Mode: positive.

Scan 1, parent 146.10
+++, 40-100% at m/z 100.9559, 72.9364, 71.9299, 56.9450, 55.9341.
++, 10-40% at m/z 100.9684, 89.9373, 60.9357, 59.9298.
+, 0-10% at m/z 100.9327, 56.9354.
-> Reads as inorganic or metal-containing ion. Confidence 0.80. RT 10.9 min.

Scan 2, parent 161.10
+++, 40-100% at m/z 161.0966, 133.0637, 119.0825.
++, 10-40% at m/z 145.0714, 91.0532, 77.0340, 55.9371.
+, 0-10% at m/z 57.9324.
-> Reads as inorganic or metal-containing ion. This scan alone may not settle the call. Confidence 0.78. RT 10.9 min.

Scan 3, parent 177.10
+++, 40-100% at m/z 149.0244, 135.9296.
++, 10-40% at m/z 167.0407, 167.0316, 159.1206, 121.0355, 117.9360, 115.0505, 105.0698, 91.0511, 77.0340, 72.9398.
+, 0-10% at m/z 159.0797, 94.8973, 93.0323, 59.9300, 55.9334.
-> Reads as inorganic or metal-containing ion. This scan alone may not settle the call. Confidence 0.78. RT 10.9 min.

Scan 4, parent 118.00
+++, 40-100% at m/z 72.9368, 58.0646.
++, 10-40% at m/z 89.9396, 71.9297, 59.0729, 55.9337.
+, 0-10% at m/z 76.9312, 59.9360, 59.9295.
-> Reads as inorganic or metal-containing ion. Confidence 0.80. RT 10.9 min.

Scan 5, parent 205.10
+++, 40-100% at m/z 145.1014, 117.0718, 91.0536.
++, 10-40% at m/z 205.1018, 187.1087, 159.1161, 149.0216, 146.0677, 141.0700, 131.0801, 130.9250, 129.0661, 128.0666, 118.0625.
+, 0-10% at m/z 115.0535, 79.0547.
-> Reads as inorganic or metal-containing ion. This scan alone may not settle the call. Confidence 0.78. RT 10.9 min.

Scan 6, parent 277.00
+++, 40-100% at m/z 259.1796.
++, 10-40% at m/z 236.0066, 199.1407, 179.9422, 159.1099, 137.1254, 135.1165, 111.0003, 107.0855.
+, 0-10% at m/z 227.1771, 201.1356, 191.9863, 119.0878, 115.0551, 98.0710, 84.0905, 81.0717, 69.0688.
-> Reads as inorganic or metal-containing ion. This scan alone may not settle the call. Confidence 0.78. RT 10.9 min.

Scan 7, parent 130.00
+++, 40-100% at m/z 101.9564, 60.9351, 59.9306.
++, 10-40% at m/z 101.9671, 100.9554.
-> Reads as inorganic or metal-containing ion. Confidence 0.80. RT 11.0 min.

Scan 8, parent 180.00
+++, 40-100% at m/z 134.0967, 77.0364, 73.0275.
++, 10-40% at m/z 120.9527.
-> Reads as inorganic or metal-containing ion. This scan alone may not settle the call. Confidence 0.78. RT 11.0 min.

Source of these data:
Organism or sample type: Mus musculus
MS platform: ABI Sciex 5600 TripleTOF
Study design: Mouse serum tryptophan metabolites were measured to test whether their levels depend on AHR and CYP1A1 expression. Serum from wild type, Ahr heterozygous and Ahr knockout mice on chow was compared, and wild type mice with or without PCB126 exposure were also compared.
Run details: material: serum; treatment: none (chow diet); genotype: Ahr knockout (Ahr-/-); chromatography: Reversed phase; ACQUITY UPLC BEH C18 (100 x 2.1mm,1.7um)
Project: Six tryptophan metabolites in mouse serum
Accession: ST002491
